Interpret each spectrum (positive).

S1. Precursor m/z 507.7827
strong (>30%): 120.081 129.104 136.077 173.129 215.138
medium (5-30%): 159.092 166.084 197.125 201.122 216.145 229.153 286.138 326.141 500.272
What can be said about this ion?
By mass alone: 159.092 C10H11N2+, 120.081 C8H10N+. No confident formula. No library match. RT 3.6 min.

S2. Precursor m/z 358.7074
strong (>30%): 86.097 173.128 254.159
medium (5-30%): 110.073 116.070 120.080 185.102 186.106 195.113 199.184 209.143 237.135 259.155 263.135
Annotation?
By mass alone: 120.080 C8H10N+, 116.070 C5H10NO2+, 86.097 C5H12N+. No confident formula. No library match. RT 3.6 min.

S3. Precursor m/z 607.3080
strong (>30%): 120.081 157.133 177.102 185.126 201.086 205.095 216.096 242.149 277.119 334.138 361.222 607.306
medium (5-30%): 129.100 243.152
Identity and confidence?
Likely formula C28H42N6O9 ([M+H]+, ion C28H43N6O9+). (p = 0.77). RT 3.5 min.
Ranked candidates for C28H42N6O9 [M+H]+: CC(C)CC(NC(=O)C(C)N)C(=O)NCC(=O)NC(Cc1ccccc1)C(=O)NC(CCC(=O)O)C(=O)NC(C)C(=O)O (in silico) 0.11 | none of these 0.89
Peak assignments: 334.138 = C16H20N3O5+ | 242.149 = C11H20N3O3+ | 216.096 = C6H12N6O3+• | 201.086 = C8H13N2O4+ | 177.102 = C10H13N2O+ | 157.133 = C8H17N2O+ | 120.081 = C8H10N+

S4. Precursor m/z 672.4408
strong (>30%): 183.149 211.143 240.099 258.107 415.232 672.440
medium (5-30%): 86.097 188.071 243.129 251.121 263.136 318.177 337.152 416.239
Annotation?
No confident formula. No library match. RT 3.8 min.

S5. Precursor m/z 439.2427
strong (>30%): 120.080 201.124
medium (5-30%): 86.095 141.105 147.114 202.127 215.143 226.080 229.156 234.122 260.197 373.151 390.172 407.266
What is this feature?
Best ion formula, uncertain: C22H35N2O7+. This scan alone may not settle the call. (p = 0.79). RT 3.7 min.
Peak assignments: 215.143 = C15H19O+ | 201.124 = C9H17N2O3+ | 120.080 = C8H10N+ | 86.095 = C5H12N+

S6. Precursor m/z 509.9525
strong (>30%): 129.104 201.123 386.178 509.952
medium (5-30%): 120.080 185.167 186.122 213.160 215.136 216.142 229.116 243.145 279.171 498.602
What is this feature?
By mass alone: 120.080 C8H10N+. No confident formula. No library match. RT 3.6 min.

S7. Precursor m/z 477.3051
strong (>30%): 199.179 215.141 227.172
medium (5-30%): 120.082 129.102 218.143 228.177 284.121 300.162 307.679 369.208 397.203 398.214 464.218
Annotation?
By mass alone: 129.102 C6H13N2O+. No confident formula. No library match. RT 3.7 min.

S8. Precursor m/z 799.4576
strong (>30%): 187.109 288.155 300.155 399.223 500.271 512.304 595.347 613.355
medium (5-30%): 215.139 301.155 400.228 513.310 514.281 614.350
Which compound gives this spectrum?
Best ion formula, uncertain: C35H61N10O11+. The selected precursor is its M+2 isotope peak. (p = 0.50). RT 3.6 min.

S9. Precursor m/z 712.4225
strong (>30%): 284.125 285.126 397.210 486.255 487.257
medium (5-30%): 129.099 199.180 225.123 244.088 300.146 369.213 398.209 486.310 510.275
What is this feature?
Likely formula C33H57N7O10 ([M+H]+, ion C33H58N7O10+). This scan alone may not settle the call. (p = 0.85). RT 3.6 min.
Peak assignments: 510.275 = C20H40N5O10+ | 486.255 = C21H36N5O8+ | 397.210 = C20H31NO7+• | 300.146 = C15H18N5O2+ | 225.123 = C11H17N2O3+ | 199.180 = C11H23N2O+

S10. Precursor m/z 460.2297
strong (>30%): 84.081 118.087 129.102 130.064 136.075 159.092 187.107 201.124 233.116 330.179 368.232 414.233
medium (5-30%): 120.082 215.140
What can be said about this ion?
By mass alone: 159.092 C10H11N2+, 130.064 C9H8N+, 118.087 C5H12NO2+, 84.081 C5H10N+. No confident formula. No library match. RT 3.6 min.

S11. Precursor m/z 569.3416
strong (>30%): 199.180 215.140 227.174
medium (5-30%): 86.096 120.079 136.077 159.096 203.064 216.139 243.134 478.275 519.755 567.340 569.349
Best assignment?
By mass alone: 86.096 C5H12N+. No confident formula. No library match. RT 3.5 min.

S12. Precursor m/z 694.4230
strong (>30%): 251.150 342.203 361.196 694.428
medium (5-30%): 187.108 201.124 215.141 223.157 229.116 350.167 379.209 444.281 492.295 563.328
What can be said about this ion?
Likely formula C32H55N9O8 ([M+H]+, ion C32H56N9O8+). (p = 0.84). RT 3.7 min.
Peak assignments: 694.428 = C32H56N9O8+ (precursor) | 563.328 = C26H43N8O6+ loss of C6H13NO2 | 251.150 = C12H19N4O2+ | 223.157 = C13H21NO2+• | 201.124 = C9H17N2O3+ | 187.108 = C8H15N2O3+

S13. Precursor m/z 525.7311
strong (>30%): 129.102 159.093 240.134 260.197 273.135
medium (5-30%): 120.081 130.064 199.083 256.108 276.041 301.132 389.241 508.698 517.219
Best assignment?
By mass alone: 130.064 C9H8N+, 129.102 C6H13N2O+, 120.081 C8H10N+. No confident formula. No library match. RT 3.7 min.

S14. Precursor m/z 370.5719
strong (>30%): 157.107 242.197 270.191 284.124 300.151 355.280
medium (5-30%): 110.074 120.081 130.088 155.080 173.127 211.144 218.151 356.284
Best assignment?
By mass alone: 120.081 C8H10N+. No confident formula. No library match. RT 3.5 min.

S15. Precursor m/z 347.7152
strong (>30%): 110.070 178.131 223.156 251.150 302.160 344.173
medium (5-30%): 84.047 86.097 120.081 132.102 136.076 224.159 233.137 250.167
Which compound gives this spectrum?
By mass alone: 136.076 C8H10NO+, 132.102 C6H14NO2+, 120.081 C8H10N+, 110.070 C5H8N3+, 86.097 C5H12N+. No confident formula. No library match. RT 3.7 min.

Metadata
Sample origin: Homo sapiens
MS platform: maXis
Preparation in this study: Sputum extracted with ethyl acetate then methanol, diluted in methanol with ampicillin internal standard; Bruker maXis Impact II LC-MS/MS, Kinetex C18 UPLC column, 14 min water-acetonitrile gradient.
Run details: extract: ethyl acetate and methanol; method: Bruker maXis Impact II, C18 reversed-phase LC-MS/MS; clinical group: cystic fibrosis; material: sputum
Study: Longitudinal CF Sputum Samples
MassIVE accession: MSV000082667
